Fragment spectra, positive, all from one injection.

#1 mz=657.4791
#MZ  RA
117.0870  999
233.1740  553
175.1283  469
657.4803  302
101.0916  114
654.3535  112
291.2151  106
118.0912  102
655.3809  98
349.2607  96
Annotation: Tentative composition C33H69O12+. Much of the strong signal is not assigned to this ion. It comes off at 4.1 min.

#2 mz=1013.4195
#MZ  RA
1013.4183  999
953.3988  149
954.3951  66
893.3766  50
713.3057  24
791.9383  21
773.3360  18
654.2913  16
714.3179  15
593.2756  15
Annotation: Tentative composition C46H70NaO23+. This scan alone may not settle the call. Confidence 0.72. It comes off at 4.1 min.

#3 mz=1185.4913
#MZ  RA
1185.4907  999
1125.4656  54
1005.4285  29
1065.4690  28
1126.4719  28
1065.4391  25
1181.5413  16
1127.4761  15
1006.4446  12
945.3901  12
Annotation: Precursor loses C2H4O2 to 1125.4656, C6H12O6 to 1005.4285. It comes off at 4.2 min.

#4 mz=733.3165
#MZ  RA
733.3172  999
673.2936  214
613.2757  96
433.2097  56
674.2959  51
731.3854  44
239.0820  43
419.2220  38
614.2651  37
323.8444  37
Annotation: Precursor loses C2H4O2 to 673.2936. It comes off at 4.2 min.

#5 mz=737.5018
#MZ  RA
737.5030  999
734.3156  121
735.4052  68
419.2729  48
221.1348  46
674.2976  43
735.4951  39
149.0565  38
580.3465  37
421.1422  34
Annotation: Tentative composition C36H74NaO13+. This ion alone may not settle the call. It comes off at 4.3 min.

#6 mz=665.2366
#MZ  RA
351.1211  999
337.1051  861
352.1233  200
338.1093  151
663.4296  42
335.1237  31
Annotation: Ranked ion formulas (unconfirmed): C39H37O10+, score 0.33. It comes off at 4.3 min.

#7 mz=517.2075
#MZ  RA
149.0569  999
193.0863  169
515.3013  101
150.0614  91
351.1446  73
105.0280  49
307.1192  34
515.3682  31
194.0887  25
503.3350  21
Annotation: Tentative composition C27H33O10+. Much of the strong signal is not assigned to this ion. It comes off at 4.4 min.

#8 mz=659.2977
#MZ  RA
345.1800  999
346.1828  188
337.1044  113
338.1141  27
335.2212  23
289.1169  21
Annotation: Ranked ion formulas (unconfirmed): C35H48O10P+, score 0.12. It comes off at 4.4 min.

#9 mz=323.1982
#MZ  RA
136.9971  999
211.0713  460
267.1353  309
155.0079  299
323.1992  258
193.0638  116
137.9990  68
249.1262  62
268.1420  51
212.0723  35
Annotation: Tentative composition C15H32O5P+. This scan alone may not settle the call. Much of the strong signal is not assigned to this ion. It comes off at 4.4 min.

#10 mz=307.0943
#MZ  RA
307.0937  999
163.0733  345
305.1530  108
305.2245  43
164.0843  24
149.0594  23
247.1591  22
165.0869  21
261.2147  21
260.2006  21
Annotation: Tentative composition C17H16NaO4+. This scan alone may not settle the call. It comes off at 4.4 min.

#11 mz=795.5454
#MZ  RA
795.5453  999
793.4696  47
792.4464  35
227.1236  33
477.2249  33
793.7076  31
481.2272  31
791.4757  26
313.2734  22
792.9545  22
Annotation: Tentative composition C39H80NaO14+. This ion alone may not settle the call. It comes off at 4.4 min.

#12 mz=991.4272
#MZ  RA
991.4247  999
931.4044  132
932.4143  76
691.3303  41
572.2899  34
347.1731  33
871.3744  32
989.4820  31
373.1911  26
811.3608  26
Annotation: Precursor loses C2H4O2 to 931.4044, C6H12O6 to 811.3608. It comes off at 4.4 min.

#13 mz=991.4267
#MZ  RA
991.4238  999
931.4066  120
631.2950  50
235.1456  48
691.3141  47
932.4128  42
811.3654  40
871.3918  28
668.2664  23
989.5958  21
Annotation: Precursor loses C2H4O2 to 931.4066, C6H12O6 to 811.3654. It comes off at 4.4 min.

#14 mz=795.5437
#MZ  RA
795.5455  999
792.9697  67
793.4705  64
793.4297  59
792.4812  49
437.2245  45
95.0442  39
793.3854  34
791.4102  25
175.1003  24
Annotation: Tentative composition C39H80NaO14+. This ion alone may not settle the call. It comes off at 4.4 min.

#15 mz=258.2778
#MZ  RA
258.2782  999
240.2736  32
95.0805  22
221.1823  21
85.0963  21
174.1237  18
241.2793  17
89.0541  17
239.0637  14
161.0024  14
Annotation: Tentative composition C16H36NO+. This scan alone may not settle the call. It comes off at 4.5 min.

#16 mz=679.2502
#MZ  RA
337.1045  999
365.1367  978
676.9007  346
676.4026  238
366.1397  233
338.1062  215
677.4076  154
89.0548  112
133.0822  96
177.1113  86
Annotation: Tentative composition C38H40NaO10+. This ion alone may not settle the call. Confidence 0.60. It comes off at 4.5 min.

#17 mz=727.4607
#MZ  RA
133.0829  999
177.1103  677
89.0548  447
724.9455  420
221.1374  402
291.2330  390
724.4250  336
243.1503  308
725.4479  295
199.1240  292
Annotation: Tentative composition C37H68NaO12+. The call may need more than this one scan. It comes off at 4.6 min.

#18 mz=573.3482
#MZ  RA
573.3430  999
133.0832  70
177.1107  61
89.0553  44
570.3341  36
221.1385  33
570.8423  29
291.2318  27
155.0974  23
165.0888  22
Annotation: No confident match or formula. It comes off at 4.6 min.

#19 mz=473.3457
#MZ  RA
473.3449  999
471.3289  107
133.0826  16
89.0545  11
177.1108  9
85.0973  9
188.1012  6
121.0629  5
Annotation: Tentative composition C26H49O7+. This scan alone may not settle the call. It comes off at 4.7 min.

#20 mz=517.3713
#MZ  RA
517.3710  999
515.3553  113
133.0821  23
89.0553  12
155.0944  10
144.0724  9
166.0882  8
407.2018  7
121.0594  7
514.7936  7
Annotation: Tentative composition C26H54NaO8+. This scan alone may not settle the call. It comes off at 4.7 min.

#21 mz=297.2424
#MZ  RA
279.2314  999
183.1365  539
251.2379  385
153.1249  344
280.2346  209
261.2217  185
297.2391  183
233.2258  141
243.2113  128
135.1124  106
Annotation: Ion C18H33O3+, likely [M+H]+ of C18H32O3; structure open. Confidence 0.85. It comes off at 4.7 min.
Peak formulas, by exact mass: 183.1365: C11H19O2+; 233.2258: C17H29+ (CH2O2 + H2O lost); 243.2113: C18H27+ (3 H2O lost); 251.2379: C17H31O+ (CH2O2 lost); 261.2217: C18H29O+ (2 H2O lost); 279.2314: C18H31O2+ (H2O lost); 297.2391: C18H33O3+ (precursor)

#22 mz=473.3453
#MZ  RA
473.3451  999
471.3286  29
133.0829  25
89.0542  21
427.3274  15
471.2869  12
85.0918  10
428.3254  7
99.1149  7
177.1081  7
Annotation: Tentative composition C26H49O7+. This scan alone may not settle the call. It comes off at 4.7 min.

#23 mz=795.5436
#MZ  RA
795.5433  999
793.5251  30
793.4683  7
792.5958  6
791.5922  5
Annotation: Tentative composition C39H80NaO14+. This ion alone may not settle the call. It comes off at 4.8 min.

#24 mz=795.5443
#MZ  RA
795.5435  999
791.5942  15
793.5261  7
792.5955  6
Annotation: Tentative composition C39H80NaO14+. This ion alone may not settle the call. It comes off at 4.8 min.

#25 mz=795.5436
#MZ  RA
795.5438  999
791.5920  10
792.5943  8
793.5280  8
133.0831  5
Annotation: Tentative composition C39H80NaO14+. This ion alone may not settle the call. It comes off at 4.8 min.

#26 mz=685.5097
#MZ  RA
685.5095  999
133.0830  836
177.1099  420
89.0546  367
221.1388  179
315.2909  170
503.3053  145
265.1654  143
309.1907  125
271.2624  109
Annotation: Ion formula C35H73O12+; adduct and structure open. It comes off at 4.8 min.

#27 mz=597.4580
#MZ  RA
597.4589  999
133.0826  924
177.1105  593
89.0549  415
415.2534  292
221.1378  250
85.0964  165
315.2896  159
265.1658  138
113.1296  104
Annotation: Ion C31H65O10+, likely [M+H]+ of C31H64O10; structure open. It comes off at 4.8 min.

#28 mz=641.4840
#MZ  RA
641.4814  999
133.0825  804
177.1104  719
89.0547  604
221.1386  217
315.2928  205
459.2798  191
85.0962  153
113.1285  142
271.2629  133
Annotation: Ion formula C33H69O11+; adduct and structure open. It comes off at 4.9 min.

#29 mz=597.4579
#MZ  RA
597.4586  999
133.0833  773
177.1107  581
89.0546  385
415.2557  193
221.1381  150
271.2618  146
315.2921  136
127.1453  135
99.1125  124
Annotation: Ion C31H65O10+, likely [M+H]+ of C31H64O10; structure open. It comes off at 4.9 min.

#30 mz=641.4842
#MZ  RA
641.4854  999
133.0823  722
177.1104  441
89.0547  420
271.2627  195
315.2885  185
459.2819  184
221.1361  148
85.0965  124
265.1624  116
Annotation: Ion formula C33H69O11+; adduct and structure open. It comes off at 4.9 min.

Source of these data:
Sample origin: Homo sapiens
Mass spectrometer: maXis
Study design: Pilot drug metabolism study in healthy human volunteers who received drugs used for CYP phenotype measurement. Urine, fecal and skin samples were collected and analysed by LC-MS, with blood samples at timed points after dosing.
Clinical group: healthy
Material: skin
Study: DrugMetabolism
MassIVE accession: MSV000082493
